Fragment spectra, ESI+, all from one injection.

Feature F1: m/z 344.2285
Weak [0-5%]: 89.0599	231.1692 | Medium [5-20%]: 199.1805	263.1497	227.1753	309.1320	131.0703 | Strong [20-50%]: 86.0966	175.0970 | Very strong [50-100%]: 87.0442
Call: Best ion formula, uncertain: C14H34NO8+. The call may need more than this one scan. RT = 240 s.
Peaks: 263.1497 = C12H23O6+ (C2H11NO2 lost) | 175.0970 = C8H15O4+ | 131.0703 = C6H11O3+ | 87.0442 = C4H7O2+

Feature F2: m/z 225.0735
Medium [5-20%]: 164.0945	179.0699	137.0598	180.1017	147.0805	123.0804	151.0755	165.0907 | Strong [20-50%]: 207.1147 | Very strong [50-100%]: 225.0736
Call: Best ion formula, uncertain: C9H14NaO5+. The call may need more than this one scan. RT = 161 s

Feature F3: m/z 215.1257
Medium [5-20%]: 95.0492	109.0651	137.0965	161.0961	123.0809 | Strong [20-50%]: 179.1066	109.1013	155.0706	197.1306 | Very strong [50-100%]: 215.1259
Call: Low-mass fragments fit 155.0706 C8H11O3+. No confident formula. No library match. RT = 256 s

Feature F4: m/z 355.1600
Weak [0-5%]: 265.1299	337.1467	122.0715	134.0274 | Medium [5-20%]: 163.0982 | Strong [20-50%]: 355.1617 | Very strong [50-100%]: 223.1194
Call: Best ion formula, uncertain: C15H23N4O6+. RT = 137 s.
Peaks: 355.1617 = C15H23N4O6+ precursor | 223.1194 = C10H15N4O2+ | 163.0982 = C8H11N4+

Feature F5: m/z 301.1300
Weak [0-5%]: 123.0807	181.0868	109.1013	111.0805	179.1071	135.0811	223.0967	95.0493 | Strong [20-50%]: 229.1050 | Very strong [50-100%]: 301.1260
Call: Low-mass fragments fit 123.0807 C8H11O+, 111.0805 C7H11O+, 109.1013 C8H13+. No confident formula. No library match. RT = 311 s

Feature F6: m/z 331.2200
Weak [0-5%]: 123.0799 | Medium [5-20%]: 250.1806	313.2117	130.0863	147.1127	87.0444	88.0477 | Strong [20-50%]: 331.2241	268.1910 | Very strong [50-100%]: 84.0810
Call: Low-mass fragments fit 147.1127 C6H15N2O2+, 130.0863 C6H12NO2+, 87.0444 C4H7O2+, 84.0810 C5H10N+. No confident formula. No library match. RT = 180 s

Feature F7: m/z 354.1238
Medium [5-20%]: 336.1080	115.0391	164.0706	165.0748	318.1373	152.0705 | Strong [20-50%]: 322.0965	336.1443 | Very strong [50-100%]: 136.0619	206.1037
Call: Low-mass fragments fit 152.0705 C8H10NO2+, 136.0619 C5H6N5+, 115.0391 C5H7O3+. Candidate ion formulas, none certain: C14H20N5O4S+ (score 0.09, explains 62%). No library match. RT = 217 s

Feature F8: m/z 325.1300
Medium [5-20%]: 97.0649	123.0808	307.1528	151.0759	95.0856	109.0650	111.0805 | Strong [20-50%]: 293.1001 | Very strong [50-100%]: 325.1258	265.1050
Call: Low-mass fragments fit 151.0759 C9H11O2+, 123.0808 C8H11O+, 111.0805 C7H11O+, 109.0650 C7H9O+, 97.0649 C6H9O+, 95.0856 C7H11+. No confident formula. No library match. RT = 364 s

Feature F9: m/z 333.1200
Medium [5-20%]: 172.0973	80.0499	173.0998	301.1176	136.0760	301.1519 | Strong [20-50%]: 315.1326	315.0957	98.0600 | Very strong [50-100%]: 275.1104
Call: Low-mass fragments fit 172.0973 C8H14NO3+, 136.0760 C8H10NO+, 98.0600 C5H8NO+, 80.0499 C5H6N+. No confident formula. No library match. RT = 182 s

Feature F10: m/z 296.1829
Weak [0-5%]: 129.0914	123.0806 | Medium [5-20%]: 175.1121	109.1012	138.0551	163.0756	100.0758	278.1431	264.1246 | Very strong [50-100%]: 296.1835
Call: Low-mass fragments fit 129.0914 C7H13O2+, 109.1012 C8H13+, 100.0758 C5H10NO+. No confident formula. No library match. RT = 361 s

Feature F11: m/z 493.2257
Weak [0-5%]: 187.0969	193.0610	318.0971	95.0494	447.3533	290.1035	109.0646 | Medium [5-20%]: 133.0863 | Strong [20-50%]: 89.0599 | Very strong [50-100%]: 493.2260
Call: C20H38NaO12+; most likely C20H38O12 as [M+Na]+. No structure assigned. Class: Carboxylic acids and derivatives. This ion alone may not settle the call. RT = 327 s.
Peaks: 493.2260 = C20H38NaO12+ precursor | 187.0969 = C9H15O4+ | 133.0863 = C6H13O3+ | 109.0646 = C7H9O+ | 95.0494 = C6H7O+ | 89.0599 = C4H9O2+

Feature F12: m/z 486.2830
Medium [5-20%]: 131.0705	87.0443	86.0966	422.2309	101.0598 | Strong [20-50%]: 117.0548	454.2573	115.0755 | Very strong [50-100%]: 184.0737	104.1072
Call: Best ion formula, uncertain: C21H45NO9P+. RT = 398 s.
Peaks: 454.2573 = C20H41NO8P+ (CH4O lost) | 422.2309 = C19H37NO7P+ (C2H8O2 lost) | 184.0737 = C5H15NO4P+ | 131.0705 = C6H11O3+ | 117.0548 = C5H9O3+ | 115.0755 = C6H11O2+ | 104.1072 = C5H14NO+ | 101.0598 = C5H9O2+ | 87.0443 = C4H7O2+ | 86.0966 = C5H12N+

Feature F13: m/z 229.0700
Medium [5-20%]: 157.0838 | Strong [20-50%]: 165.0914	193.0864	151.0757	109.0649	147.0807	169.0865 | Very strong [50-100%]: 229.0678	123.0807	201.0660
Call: Low-mass fragments fit 169.0865 C9H13O3+, 151.0757 C9H11O2+, 123.0807 C8H11O+, 109.0649 C7H9O+. No confident formula. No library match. RT = 207 s

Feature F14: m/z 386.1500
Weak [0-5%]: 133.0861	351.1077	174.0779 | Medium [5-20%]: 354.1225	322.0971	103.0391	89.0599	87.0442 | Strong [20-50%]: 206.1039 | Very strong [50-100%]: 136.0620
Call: Low-mass fragments fit 136.0620 C5H6N5+, 103.0391 C4H7O3+, 89.0599 C4H9O2+, 87.0442 C4H7O2+. Candidate ion formulas, none certain: C15H24N5O5S+ (score 0.08, explains 79%). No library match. RT = 216 s

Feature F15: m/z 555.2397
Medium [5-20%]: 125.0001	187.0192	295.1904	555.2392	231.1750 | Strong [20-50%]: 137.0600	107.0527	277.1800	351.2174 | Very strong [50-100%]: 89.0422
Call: Low-mass fragments fit 137.0600 C8H9O2+. Candidate ion formulas, none certain: C26H44KO8S+ (score 0.12, explains 100%). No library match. RT = 405 s

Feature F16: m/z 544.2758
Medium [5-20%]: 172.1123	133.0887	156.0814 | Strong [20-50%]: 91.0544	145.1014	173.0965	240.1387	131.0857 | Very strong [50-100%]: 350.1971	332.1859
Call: C26H42NO11+; most likely C26H41NO11 as [M+H]+. No structure assigned. RT = 398 s.
Peaks: 350.1971 = C19H28NO5+ | 332.1859 = C19H26NO4+ | 240.1387 = C16H18NO+ | 173.0965 = C12H13O+ | 172.1123 = C12H14N+ | 156.0814 = C11H10N+ | 145.1014 = C11H13+ | 133.0887 = C9H11N+• | 131.0857 = C10H11+ | 91.0544 = C7H7+

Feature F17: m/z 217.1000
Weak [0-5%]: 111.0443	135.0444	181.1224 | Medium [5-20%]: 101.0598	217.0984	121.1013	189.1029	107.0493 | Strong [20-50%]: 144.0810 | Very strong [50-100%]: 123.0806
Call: Best ion formula, uncertain: C12H13N2O2+. RT = 198 s.
Peaks: 217.0984 = C12H13N2O2+ precursor | 189.1029 = C11H13N2O+ (CO lost) | 144.0810 = C10H10N+ (C2H3NO2 lost) | 135.0444 = C8H7O2+ (C4H6N2 lost) | 123.0806 = C8H11O+ (C4H2N2O lost) | 121.1013 = C9H13+ (C3N2O2 lost) | 111.0443 = C6H7O2+ | 107.0493 = C7H7O+ | 101.0598 = C5H9O2+

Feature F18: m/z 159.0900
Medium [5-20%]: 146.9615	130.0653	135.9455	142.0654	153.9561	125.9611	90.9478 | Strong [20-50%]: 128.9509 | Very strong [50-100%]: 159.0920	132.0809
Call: C10H11N2+; most likely C10H10N2 as [M+H]+. No structure assigned. RT = 151 s.
Peaks: 159.0920 = C10H11N2+ precursor | 142.0654 = C10H8N+ (NH3 lost) | 132.0809 = C9H10N+ (HCN lost) | 130.0653 = C9H8N+ (CH3N lost)

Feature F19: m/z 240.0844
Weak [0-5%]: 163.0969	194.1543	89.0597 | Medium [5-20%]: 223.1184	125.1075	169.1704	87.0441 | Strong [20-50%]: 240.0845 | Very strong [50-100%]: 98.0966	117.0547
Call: Low-mass fragments fit 117.0547 C5H9O3+, 98.0966 C6H12N+, 87.0441 C4H7O2+. Candidate ion formulas, none certain: C9H15NNaO5+ (score 0.39, explains 58%). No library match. RT = 161 s

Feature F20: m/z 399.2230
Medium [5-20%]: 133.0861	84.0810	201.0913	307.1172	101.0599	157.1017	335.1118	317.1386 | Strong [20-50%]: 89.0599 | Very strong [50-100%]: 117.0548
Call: Low-mass fragments fit 157.1017 C12H13+, 133.0861 C6H13O3+, 117.0548 C5H9O3+, 101.0599 C5H9O2+, 89.0599 C4H9O2+, 84.0810 C5H10N+. No confident formula. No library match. RT = 260 s

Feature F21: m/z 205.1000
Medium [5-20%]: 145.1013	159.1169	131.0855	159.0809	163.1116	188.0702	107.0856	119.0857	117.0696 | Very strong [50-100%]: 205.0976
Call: Best ion formula, uncertain: C11H13N2O2+. RT = 326 s.
Peaks: 205.0976 = C11H13N2O2+ precursor | 188.0702 = C11H10NO2+ (NH3 lost) | 131.0855 = C10H11+ (CH2N2O2 lost) | 119.0857 = C9H11+ (C2H2N2O2 lost) | 117.0696 = C9H9+ (C2H4N2O2 lost) | 107.0856 = C8H11+ (C3H2N2O2 lost)

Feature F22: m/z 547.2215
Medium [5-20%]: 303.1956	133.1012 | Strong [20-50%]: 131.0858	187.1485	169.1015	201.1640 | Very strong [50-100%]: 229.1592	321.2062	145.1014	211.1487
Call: A weak lead: SQMG 16:5, C25H38O11S, [M+H]+. RT = 401 s.
Peaks: 321.2062 = C19H29O4+ | 303.1956 = C19H27O3+ | 229.1592 = C16H21O+ | 211.1487 = C16H19+ | 201.1640 = C15H21+ | 187.1485 = C14H19+ | 169.1015 = C13H13+ | 145.1014 = C11H13+ | 133.1012 = C10H13+ | 131.0858 = C10H11+

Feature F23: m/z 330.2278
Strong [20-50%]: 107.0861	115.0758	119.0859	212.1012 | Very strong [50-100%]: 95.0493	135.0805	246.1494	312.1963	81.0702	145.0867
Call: Best ion formula, uncertain: C17H32NO5+. RT = 412 s.
Peaks: 246.1494 = C15H20NO2+ (C2H12O3 lost) | 145.0867 = C7H13O3+ | 135.0805 = C9H11O+ | 119.0859 = C9H11+ | 115.0758 = C6H11O2+ | 107.0861 = C8H11+ | 95.0493 = C6H7O+ | 81.0702 = C6H9+

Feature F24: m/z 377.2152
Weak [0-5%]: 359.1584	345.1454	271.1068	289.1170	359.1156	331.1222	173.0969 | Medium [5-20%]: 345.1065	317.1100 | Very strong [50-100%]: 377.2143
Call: Best ion formula, uncertain: C16H34NaO8+. This ion alone may not settle the call. RT = 254 s

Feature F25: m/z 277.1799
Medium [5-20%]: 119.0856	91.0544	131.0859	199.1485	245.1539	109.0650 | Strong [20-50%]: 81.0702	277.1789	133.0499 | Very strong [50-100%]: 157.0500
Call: Best ion formula, uncertain: C17H25O3+. RT = 408 s.
Peaks: 277.1789 = C17H25O3+ precursor | 245.1539 = C16H21O2+ (CH4O lost) | 199.1485 = C15H19+ (C2H6O3 lost) | 131.0859 = C10H11+ | 119.0856 = C9H11+ | 109.0650 = C7H9O+ | 91.0544 = C7H7+ | 81.0702 = C6H9+

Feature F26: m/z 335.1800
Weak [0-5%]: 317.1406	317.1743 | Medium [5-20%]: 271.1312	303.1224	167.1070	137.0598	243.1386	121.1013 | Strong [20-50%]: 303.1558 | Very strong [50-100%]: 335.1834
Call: Low-mass fragments fit 167.1070 C10H15O2+, 121.1013 C9H13+. No confident formula. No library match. RT = 382 s

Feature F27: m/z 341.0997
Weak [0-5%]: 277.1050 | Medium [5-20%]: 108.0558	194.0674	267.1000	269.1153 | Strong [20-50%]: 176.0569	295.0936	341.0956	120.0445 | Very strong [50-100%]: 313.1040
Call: Tentatively Nc1nc2ncc(CN(C=O)c3ccc(C(=O)O)cc3)nc2c(=O)[nH]1 (C15H12N6O4, [M+H]+). RT = 178 s.
Peaks: 313.1040 = C14H13N6O3+ (CO lost) | 295.0936 = C14H11N6O2+ (CH2O2 lost) | 269.1153 = C13H13N6O+ (C2O3 lost) | 267.1000 = C13H11N6O+ (C2H2O3 lost) | 194.0674 = C7H8N5O2+ | 176.0569 = C7H6N5O+ | 120.0445 = C7H6NO+ | 108.0558 = C5H6N3+
Structure candidates for C15H12N6O4 [M+H]+, most likely first: Nc1nc2ncc(CN(C=O)c3ccc(C(=O)O)cc3)nc2c(=O)[nH]1, p=56% | Nc1nc2ncc(CNc3ccc(C(=O)C(=O)O)cc3)nc2c(=O)[nH]1, p=5% | not listed, p=39%

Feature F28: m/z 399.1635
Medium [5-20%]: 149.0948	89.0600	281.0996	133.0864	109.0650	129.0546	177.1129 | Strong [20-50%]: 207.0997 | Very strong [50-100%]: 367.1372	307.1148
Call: C17H28NaO9+; most likely C17H28O9 as [M+Na]+. No structure assigned. RT = 408 s.
Peaks: 367.1372 = C16H24NaO8+ (CH4O lost) | 307.1148 = C14H20NaO6+ (C3H8O3 lost) | 281.0996 = C12H18NaO6+ | 207.0997 = C10H16NaO3+ | 177.1129 = C8H17O4+ | 149.0948 = C8H14NaO+ | 133.0864 = C6H13O3+ | 129.0546 = C6H9O3+ | 109.0650 = C7H9O+ | 89.0600 = C4H9O2+

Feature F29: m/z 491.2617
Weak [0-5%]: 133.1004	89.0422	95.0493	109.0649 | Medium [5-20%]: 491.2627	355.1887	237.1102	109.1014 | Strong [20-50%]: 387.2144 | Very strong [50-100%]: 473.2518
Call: Best ion formula, uncertain: C25H40NaO8+. RT = 351 s.
Peaks: 491.2627 = C25H40NaO8+ precursor | 473.2518 = C25H38NaO7+ (H2O lost) | 387.2144 = C21H32NaO5+ | 355.1887 = C20H28NaO4+ | 237.1102 = C11H18NaO4+ | 133.1004 = C10H13+ | 109.1014 = C8H13+

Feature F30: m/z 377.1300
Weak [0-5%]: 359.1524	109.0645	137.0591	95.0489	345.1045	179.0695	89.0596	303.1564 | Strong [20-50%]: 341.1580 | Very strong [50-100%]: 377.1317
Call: Low-mass fragments fit 95.0489 C6H7O+, 89.0596 C4H9O2+. No confident formula. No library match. RT = 335 s

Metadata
Organism: Pseudo-nitzschia delicatissima
Mass spectrometer: Q-Exactive
Study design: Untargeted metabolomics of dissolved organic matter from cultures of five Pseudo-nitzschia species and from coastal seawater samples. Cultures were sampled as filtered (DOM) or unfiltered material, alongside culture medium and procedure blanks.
Sample: material: culture dissolved organic matter; extract: unfiltered
Title: Pseudonitzschia Metabolomes
